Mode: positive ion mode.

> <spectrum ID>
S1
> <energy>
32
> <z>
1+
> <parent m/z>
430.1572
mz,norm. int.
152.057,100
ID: Likely formula C16H23N5O9 ([M+H]+, ion C16H24N5O9+). RT = 217 s.
Peak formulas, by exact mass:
- 152.057 = C5H6N5O+

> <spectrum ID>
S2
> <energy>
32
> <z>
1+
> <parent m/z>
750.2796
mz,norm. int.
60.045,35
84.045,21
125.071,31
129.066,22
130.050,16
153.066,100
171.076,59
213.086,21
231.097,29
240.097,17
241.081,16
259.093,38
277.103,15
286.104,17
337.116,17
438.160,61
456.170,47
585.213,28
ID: By mass alone: 171.076 C7H11N2O3+, 153.066 C7H9N2O2+, 130.050 C5H8NO3+, 129.066 C5H9N2O2+, 125.071 C6H9N2O+, 84.045 C4H6NO+, 60.045 C2H6NO+. Commonly read as 84.045 (glutamate or glutamine fragment), though other structures fit. RT = 217 s

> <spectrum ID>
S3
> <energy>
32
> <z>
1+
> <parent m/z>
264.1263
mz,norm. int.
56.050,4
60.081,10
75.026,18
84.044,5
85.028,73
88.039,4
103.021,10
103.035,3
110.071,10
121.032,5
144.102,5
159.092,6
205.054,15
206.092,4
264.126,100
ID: The ion is C11H22NO4S+. Class: Fatty Acyls. RT = 218 s.
Structure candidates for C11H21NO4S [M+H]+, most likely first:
- 0.30 CSCCC(=O)OC(CC(=O)[O-])C[N+](C)(C)C
- 0.70 not listed
Peak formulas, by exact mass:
- 264.126 = C11H22NO4S+ precursor
- 144.102 = C7H14NO2+
- 121.032 = C4H9O2S+
- 103.021 = C4H7OS+
- 88.039 = C3H6NO2+
- 85.028 = C4H5O2+
- 84.044 = C4H6NO+
- 75.026 = C3H7S+
- 60.081 = C3H10N+
- 56.050 = C3H6N+

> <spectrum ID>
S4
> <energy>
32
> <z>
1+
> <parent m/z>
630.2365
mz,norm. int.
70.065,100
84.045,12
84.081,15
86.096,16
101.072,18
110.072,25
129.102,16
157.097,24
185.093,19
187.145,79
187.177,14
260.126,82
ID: By mass alone: 157.097 C7H13N2O2+, 129.102 C6H13N2O+, 110.072 C5H8N3+, 101.072 C4H9N2O+, 86.096 C5H12N+, 84.081 C5H10N+, 70.065 C4H8N+. Commonly read as 110.072 (histidine immonium), 86.096 (leucine or isoleucine immonium), 70.065 (proline immonium), though other structures fit. The spectrum may be mixed. RT = 219 s

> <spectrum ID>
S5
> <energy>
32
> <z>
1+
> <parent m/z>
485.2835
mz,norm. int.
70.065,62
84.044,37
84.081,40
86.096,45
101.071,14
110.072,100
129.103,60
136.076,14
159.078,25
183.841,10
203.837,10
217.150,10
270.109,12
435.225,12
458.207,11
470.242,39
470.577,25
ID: The ion is C22H42N2NaO8+. A better scan would help confirm this. RT = 220 s.
Peak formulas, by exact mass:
- 159.078 = C9H12NaO+
- 136.076 = C8H10NO+
- 129.103 = C6H13N2O+
- 101.071 = C4H9N2O+
- 86.096 = C5H12N+
- 84.081 = C5H10N+
- 84.044 = C4H6NO+
- 70.065 = C4H8N+

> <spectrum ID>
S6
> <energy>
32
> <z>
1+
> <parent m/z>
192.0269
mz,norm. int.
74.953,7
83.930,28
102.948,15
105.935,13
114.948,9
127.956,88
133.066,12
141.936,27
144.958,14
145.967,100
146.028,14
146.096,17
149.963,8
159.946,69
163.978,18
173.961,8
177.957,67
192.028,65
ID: The ion is C7H7NNaO4+. This ion alone may not settle the call. Some main peaks are unassigned, so the spectrum may be mixed. RT = 221 s

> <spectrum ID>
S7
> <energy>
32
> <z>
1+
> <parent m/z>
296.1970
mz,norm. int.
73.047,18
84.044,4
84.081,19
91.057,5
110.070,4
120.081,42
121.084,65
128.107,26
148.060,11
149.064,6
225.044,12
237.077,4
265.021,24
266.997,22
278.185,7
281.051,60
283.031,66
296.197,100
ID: By mass alone: 128.107 C7H14NO+, 120.081 C8H10N+, 84.081 C5H10N+, 84.044 C4H6NO+. Commonly read as 120.081 (phenylalanine immonium), 84.081 (lysine or pipecolate immonium), though other structures fit. RT = 223 s

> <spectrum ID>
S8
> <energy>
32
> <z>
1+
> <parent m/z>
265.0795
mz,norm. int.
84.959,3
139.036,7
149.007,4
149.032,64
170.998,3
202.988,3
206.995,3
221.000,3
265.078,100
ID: [M+Na]+ of C10H14N2O5; a weak lead is Thymidine, Cc1cn(C2CC(O)C(CO)O2)c(=O)[nH]c1=O or something close to it. RT = 223 s.
Structure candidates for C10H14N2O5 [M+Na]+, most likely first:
- 0.48 Thymidine, Cc1cn(C2CC(O)C(CO)O2)c(=O)[nH]c1=O
- 0.06 Cc1cn(C2OCC(O)C2CO)c(=O)nc1O
- 0.46 not listed
Peak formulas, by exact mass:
- 265.078 = C10H14N2NaO5+ precursor
- 149.032 = C5H6N2NaO2+
- 139.036 = C5H8NaO3+

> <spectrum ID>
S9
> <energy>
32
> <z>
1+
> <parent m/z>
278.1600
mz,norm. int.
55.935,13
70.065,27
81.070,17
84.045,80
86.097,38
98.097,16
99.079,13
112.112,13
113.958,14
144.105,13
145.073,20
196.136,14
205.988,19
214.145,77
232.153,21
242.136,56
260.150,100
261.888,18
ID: Likely formula C12H23NO6 ([M+H]+, ion C12H24NO6+). The spectrum may be mixed. RT = 224 s.
Peak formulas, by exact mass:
- 260.150 = C12H22NO5+ (loss of H2O)
- 112.112 = C7H14N+
- 98.097 = C6H12N+
- 86.097 = C5H12N+
- 84.045 = C4H6NO+
- 81.070 = C6H9+
- 70.065 = C4H8N+

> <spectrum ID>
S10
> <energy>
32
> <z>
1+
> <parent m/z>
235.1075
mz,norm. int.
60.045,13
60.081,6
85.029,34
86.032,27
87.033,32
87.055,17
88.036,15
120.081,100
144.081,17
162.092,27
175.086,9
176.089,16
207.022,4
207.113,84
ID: [M+H]+ of C12H14N2O3; a weak lead is CYCLO(-PHE-SER), O=C1NC(Cc2ccccc2)C(=O)NC1CO or something close to it. Class: Carboxylic acids and derivatives. A better scan would help confirm this. RT = 224 s.
Structure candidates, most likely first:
- 0.57 CYCLO(-PHE-SER), O=C1NC(Cc2ccccc2)C(=O)NC1CO as [M+H]+
- 0.05 Ser-phe, NC(CO)C(=O)NC(Cc1ccccc1)C(=O)O as [M+H-H2O]+
- 0.38 not listed
Peak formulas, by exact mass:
- 207.113 = C11H15N2O2+ (loss of CO)
- 162.092 = C10H12NO+ (loss of C2H3NO2)
- 144.081 = C10H10N+ (loss of C2H5NO3)
- 120.081 = C8H10N+
- 87.055 = C3H7N2O+
- 85.029 = C4H5O2+
- 60.081 = C3H10N+
- 60.045 = C2H6NO+

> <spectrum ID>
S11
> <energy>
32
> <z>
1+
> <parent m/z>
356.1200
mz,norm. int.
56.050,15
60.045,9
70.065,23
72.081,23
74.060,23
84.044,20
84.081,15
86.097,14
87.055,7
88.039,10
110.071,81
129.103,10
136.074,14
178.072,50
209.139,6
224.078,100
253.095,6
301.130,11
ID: Likely formula C13H17N5O7 ([M+H]+, ion C13H18N5O7+). The spectrum may be mixed. RT = 225 s.
Structure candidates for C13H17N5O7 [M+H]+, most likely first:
- 0.13 CC(Nc1nc(O)c2ncn(C3OC(CO)C(O)C3O)c2n1)C(=O)O
- 0.87 not listed
Peak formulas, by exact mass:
- 224.078 = C8H10N5O3+
- 209.139 = C10H17N4O+
- 178.072 = C7H8N5O+
- 129.103 = C6H13N2O+
- 110.071 = C5H8N3+
- 88.039 = C3H6NO2+
- 87.055 = C3H7N2O+
- 86.097 = C5H12N+
- 84.081 = C5H10N+
- 84.044 = C4H6NO+
- 74.060 = C3H8NO+
- 72.081 = C4H10N+
- 70.065 = C4H8N+
- 60.045 = C2H6NO+
- 56.050 = C3H6N+

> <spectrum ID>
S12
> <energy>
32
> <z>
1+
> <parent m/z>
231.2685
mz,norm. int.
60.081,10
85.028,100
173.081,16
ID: Unassigned. The spectrum may be mixed. RT = 225 s

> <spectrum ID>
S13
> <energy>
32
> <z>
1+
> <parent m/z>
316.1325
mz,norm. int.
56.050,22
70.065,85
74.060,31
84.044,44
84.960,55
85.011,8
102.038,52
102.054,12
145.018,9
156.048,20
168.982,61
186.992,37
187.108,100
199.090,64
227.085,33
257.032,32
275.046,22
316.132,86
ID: Ranked ion formulas (unconfirmed): C13H22N3O4S+ (score 0.53, explains 58%). If right, neutral C13H21N3O4S, [M+H]+. If C13H22N3O4S+: assigned ions: 227.085 C10H15N2O2S+, 199.090 C9H15N2OS+, 187.108 C8H15N2O3+, 156.048 C7H10NOS+, 102.038 C4H8NS+, 85.011 C4H5S+, 84.044 C4H6NO+, 74.060 C3H8NO+, 70.065 C4H8N+, 56.050 C3H6N+. The spectrum may be mixed. RT = 225 s

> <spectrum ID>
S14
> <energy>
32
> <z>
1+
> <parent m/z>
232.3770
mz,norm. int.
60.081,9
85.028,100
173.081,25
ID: No annotation. The spectrum may be mixed. RT = 226 s

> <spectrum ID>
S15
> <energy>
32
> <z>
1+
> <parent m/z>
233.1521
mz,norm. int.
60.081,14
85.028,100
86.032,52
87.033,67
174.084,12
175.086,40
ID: By mass alone: 85.028 C4H5O2+, 60.081 C3H10N+. Commonly read as 85.028 (the acylcarnitine marker), though other structures fit. The spectrum may be mixed. RT = 226 s

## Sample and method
Instrument: Thermo Q Exactive HF-X Orbitrap
Study design: Pilot study testing the feasibility of untargeted metabolomics on human seminal plasma from a cohort on environmental effects on sperm and development. Samples are grouped by semen quality and live birth outcome, alongside NIST plasma reference material and pooled QC samples.
Run type: pooled QC
Sample metadata: material: Seminal plasma; chromatography: Reversed phase; Acquity UPLC HSS T3 C18 (100 x 2.1mm, 1.8um)
Project: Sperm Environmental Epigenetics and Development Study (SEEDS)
